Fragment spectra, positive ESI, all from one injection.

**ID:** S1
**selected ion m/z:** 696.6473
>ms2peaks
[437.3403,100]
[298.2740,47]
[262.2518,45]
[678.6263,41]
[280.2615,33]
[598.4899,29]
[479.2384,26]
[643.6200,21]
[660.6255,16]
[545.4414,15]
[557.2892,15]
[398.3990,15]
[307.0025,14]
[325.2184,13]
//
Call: Tentative composition C43H86NO5+. Much of the strong signal is not assigned to this ion. RT = 685 s

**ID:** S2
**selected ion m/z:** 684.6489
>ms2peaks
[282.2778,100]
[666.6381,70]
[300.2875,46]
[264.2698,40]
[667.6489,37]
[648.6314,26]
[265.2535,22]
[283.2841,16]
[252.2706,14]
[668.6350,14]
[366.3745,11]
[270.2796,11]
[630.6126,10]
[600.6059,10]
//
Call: A weak lead: Cer 42:0;O4, C42H85NO5, [M+H]+. (p = 0.51). RT = 697 s.
Peak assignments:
666.6381 C42H84NO4+ (H2O lost)
648.6314 C42H82NO3+ (2 H2O lost)
600.6059 C41H78NO+ (CH8O4 lost)
282.2778 C18H36NO+
270.2796 C17H36NO+
265.2535 C18H33O+

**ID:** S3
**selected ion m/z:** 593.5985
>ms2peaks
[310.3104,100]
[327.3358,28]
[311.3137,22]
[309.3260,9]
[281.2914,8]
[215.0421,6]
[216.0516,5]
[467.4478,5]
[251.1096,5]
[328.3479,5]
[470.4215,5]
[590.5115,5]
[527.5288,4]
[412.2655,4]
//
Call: Likely formula C38H76N2O2 ([M+H]+, ion C38H77N2O2+). A better scan would help confirm this. (p = 0.81). RT = 691 s.
Peak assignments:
527.5288 C36H67N2+ (C2H10O2 lost)
327.3358 C20H43N2O+
310.3104 C20H40NO+
309.3260 C20H41N2+
Possible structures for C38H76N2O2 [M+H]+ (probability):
CCCCCCCCCCCCCCCCCC(=O)NCCNC(=O)CCCCCCCCCCCCCCCCC 0.35
CC(C)CCCCCCCCCCCCCCC(=O)NCCNC(=O)CCCCCCCCCCCCCCC(C)C 0.04
none of these 0.61

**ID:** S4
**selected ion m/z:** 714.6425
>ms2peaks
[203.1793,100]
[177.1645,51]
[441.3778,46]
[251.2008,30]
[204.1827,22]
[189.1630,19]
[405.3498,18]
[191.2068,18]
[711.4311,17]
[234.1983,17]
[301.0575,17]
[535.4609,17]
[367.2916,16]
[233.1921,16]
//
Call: Tentative composition C46H84NO4+. A better scan would help confirm this. RT = 698 s

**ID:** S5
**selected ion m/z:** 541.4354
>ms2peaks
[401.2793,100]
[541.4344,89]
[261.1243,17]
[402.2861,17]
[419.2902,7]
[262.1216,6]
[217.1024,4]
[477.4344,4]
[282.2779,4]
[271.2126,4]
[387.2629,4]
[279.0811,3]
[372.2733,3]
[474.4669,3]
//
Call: Tentative composition C30H63NaO4P+. A better scan would help confirm this. (p = 0.69). RT = 668 s.
Peak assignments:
541.4344 C30H63NaO4P+ (precursor)
401.2793 C20H43NaO4P+

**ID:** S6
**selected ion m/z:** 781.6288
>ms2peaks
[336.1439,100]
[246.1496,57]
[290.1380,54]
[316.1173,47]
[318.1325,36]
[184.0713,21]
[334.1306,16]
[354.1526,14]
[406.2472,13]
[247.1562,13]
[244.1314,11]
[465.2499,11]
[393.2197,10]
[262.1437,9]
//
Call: Tentative composition C45H85N2O8+. Another ion of the same compound would help confirm this. (p = 0.51). RT = 658 s.
Peak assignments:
406.2472 C22H34N2O5+•
336.1439 C17H22NO6+
318.1325 C17H20NO5+
316.1173 C17H18NO5+
290.1380 C16H20NO4+
262.1437 C15H20NO3+
247.1562 C15H21NO2+•
246.1496 C15H20NO2+

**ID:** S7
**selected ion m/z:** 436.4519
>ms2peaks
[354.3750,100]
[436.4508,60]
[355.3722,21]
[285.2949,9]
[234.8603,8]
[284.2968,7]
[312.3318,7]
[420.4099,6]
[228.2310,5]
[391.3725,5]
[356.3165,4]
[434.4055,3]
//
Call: Ion formula C29H58NO+; adduct and structure open. A better scan would help confirm this. RT = 671 s

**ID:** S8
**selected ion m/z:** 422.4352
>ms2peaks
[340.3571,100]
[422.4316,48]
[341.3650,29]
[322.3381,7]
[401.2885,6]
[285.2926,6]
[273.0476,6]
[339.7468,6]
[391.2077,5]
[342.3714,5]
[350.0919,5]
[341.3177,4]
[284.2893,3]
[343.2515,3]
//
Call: Likely formula C28H55NO ([M+H]+, ion C28H56NO+). (p = 0.73). RT = 653 s.
Peak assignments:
422.4316 C28H56NO+ (precursor)
342.3714 C22H48NO+ (C6H8 lost)
340.3571 C22H46NO+ (C6H10 lost)
Possible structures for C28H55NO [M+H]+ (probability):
N-cyclohexyldocosanamide, CCCCCCCCCCCCCCCCCCCCCC(=O)NC1CCCCC1 0.31
none of these 0.69

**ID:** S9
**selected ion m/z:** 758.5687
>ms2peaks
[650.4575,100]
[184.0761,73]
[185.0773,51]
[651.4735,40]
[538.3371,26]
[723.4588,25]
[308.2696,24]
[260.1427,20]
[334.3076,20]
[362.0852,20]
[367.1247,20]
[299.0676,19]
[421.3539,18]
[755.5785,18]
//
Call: Ion formula C42H81NO8P+; adduct and structure open. A better scan would help confirm this. RT = 712 s

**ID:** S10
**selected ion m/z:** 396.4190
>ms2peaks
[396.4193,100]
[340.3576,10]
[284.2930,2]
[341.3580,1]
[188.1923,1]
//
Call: Likely formula C26H53NO ([M+H]+, ion C26H54NO+). Likely class: Fatty Acyls. A better scan would help confirm this. (p = 0.79). RT = 645 s.
Peak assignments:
396.4193 C26H54NO+ (precursor)
340.3576 C22H46NO+ (C4H8 lost)
Possible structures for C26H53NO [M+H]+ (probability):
N,N-dibutyloctadecanamide, CCCCCCCCCCCCCCCCCC(=O)N(CCCC)CCCC 0.17
N,N-bis(2-methylpropyl)octadecanamide, CCCCCCCCCCCCCCCCCC(=O)N(CC(C)C)CC(C)C 0.07
16-methyl-N-octylheptadecanamide, CCCCCCCCNC(=O)CCCCCCCCCCCCCCC(C)C 0.03
none of these 0.73

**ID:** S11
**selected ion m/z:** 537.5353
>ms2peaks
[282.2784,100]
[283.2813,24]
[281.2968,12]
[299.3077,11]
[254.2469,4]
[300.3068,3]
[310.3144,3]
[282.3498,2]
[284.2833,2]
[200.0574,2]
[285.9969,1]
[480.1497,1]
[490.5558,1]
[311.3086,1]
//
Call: [M+H]+ of C34H68N2O2; a weak lead is N-[2-(hexadecanoylamino)ethyl]hexadecanamide, CCCCCCCCCCCCCCCC(=O)NCCNC(=O)CCCCCCCCCCCCCCC or something close to it. A better scan would help confirm this. (p = 0.70). RT = 679 s.
Peak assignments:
282.2784 C18H36NO+
254.2469 C16H32NO+
Possible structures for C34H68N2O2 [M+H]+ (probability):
N-[2-(hexadecanoylamino)ethyl]hexadecanamide, CCCCCCCCCCCCCCCC(=O)NCCNC(=O)CCCCCCCCCCCCCCC 0.70
none of these 0.30

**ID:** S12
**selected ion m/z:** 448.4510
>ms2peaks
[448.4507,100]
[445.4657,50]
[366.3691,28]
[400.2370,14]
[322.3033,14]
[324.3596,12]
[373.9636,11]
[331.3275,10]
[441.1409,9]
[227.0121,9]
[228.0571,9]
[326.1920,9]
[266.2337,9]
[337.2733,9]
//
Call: Tentative composition C30H58NO+. A better scan would help confirm this. RT = 653 s

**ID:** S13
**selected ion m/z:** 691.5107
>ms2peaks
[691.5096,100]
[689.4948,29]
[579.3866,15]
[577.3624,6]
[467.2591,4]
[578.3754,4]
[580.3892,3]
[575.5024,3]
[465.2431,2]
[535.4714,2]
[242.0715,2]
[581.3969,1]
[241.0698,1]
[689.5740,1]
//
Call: Tentative composition C39H72NaO8+. Another ion of the same compound would help confirm this. RT = 660 s

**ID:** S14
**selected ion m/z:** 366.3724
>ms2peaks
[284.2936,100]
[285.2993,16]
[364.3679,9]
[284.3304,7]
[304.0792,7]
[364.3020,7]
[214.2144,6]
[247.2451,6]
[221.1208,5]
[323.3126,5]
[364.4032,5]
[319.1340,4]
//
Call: Likely formula C24H47NO ([M+H]+, ion C24H48NO+). A better scan would help confirm this. (p = 0.84). RT = 643 s.
Peak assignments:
284.3304 C19H42N+ (C5H6O lost)
284.2936 C18H38NO+ (C6H10 lost)
Possible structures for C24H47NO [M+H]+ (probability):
N-cyclohexyloctadecanamide, CCCCCCCCCCCCCCCCCC(=O)NC1CCCCC1 0.23
none of these 0.77

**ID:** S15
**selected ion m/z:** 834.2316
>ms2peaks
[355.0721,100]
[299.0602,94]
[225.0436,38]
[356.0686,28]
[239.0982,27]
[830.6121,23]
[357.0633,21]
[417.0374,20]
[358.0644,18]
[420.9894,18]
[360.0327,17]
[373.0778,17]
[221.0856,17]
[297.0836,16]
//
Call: Likely siloxane background ion. A better scan would help confirm this. (p = 0.93). RT = 686 s

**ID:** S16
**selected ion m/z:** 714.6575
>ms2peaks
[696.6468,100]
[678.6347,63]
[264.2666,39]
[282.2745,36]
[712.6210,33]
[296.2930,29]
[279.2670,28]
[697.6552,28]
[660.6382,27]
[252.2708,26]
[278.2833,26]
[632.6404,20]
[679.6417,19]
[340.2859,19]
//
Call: Tentative composition C43H88NO6+. A better scan would help confirm this. RT = 654 s

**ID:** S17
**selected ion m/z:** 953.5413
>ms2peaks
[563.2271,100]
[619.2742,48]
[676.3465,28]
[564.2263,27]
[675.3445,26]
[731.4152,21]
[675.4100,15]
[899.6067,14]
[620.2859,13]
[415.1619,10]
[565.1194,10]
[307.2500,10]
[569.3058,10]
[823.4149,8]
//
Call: Tentative composition C56H74N4NaO8+. Another ion of the same compound would help confirm this. (p = 0.52). RT = 647 s.
Peak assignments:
823.4149 C51H60NaO8+
620.2859 C39H39N3NaO3+
564.2263 C35H31N3NaO3+
307.2500 C17H31N4O+

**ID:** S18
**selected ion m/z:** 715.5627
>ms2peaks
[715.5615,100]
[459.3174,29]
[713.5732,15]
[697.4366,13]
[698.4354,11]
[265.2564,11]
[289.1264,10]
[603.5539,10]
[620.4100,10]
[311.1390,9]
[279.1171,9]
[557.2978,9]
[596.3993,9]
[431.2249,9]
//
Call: Tentative composition C46H76NaO4+. A better scan would help confirm this. RT = 677 s

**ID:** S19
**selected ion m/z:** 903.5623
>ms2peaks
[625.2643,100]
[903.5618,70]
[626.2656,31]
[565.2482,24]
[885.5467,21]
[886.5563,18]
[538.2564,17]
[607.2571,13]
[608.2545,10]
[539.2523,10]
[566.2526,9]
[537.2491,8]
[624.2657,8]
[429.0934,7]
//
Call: Likely siloxane background ion. A better scan would help confirm this. (p = 0.93). RT = 696 s

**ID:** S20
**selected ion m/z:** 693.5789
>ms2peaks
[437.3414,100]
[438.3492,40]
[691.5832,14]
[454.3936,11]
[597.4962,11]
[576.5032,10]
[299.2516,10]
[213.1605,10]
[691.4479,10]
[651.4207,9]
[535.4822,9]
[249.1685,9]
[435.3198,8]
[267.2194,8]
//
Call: Tentative composition C46H77O4+. A better scan would help confirm this. (p = 0.73). RT = 676 s.
Peak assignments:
438.3492 C30H46O2+•
437.3414 C30H45O2+

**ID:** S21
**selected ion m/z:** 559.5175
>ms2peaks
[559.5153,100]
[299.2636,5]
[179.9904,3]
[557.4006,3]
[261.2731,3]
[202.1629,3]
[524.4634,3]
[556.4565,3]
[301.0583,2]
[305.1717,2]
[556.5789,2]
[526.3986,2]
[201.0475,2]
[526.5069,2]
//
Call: Ion formula C34H68N2NaO2+; adduct and structure open. Another ion of the same compound would help confirm this. RT = 679 s

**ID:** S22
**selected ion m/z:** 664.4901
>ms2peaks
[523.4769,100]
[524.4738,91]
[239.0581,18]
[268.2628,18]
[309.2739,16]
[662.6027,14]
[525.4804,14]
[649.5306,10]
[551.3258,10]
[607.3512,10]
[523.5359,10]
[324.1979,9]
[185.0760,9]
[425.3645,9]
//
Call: Ion formula C35H71NO8P+; adduct and structure open. RT = 665 s

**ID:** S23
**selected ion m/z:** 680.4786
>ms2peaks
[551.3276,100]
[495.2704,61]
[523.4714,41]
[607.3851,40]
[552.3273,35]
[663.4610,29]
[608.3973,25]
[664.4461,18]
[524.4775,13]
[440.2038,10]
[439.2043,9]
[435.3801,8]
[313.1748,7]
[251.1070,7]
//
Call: [M+NH4]+ of C42H63O4P; a weak lead is Tris(2,4-di-tert-butylphenyl)phosphate, CC(C)(C)c1ccc(OP(=O)(Oc2ccc(C(C)(C)C)cc2C(C)(C)C)Oc2ccc(C(C)(C)C)cc2C(C)(C)C)c(C(C)(C)C)c1 or something close to it. RT = 689 s

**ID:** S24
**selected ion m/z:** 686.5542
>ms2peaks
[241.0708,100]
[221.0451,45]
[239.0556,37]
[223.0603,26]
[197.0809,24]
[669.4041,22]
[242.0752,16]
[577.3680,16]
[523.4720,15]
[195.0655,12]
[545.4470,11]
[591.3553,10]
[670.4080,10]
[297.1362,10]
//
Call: Tentative composition C39H76NO8+. A better scan would help confirm this. (p = 0.82). RT = 658 s.
Peak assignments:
523.4720 C33H63O4+
241.0708 C11H13O6+
239.0556 C11H11O6+
223.0603 C11H11O5+
221.0451 C11H9O5+
197.0809 C10H13O4+
195.0655 C10H11O4+

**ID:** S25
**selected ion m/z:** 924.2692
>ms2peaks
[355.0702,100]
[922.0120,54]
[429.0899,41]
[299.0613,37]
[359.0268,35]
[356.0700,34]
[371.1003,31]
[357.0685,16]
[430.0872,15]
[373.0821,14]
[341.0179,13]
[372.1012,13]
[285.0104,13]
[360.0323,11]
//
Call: Likely siloxane background ion. (p = 0.95). RT = 658 s

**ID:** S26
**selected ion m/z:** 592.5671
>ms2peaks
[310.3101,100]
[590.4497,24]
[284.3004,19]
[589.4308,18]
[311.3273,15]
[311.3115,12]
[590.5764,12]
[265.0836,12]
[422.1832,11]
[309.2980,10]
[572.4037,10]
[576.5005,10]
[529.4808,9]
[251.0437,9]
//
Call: Tentative composition C38H74NO3+. Much of the strong signal is not assigned to this ion. RT = 650 s

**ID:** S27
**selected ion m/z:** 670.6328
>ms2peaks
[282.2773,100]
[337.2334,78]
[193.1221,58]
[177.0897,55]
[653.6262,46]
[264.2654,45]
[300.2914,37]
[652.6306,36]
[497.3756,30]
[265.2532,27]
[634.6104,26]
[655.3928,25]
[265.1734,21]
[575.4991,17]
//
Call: Tentative composition C41H84NO5+. RT = 641 s

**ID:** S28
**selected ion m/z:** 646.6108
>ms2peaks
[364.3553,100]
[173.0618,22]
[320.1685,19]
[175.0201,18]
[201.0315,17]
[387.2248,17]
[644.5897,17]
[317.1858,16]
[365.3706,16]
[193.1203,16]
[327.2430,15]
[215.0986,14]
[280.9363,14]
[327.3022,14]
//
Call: Tentative composition C42H80NO3+. A better scan would help confirm this. Much of the strong signal is not assigned to this ion. RT = 712 s

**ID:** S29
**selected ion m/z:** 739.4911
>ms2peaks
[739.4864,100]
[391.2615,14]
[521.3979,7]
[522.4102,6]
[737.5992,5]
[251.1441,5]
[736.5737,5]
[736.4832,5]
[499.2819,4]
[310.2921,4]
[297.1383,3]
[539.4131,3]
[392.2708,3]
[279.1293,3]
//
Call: Tentative composition C41H72O9P+. Another ion of the same compound would help confirm this. RT = 660 s

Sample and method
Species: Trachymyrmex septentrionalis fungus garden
Acquired on: maXis
Method: C18 reversed phase, ESI, maXis Q-TOF
Material: fungus garden
Extract: dichloromethane/methanol
Project: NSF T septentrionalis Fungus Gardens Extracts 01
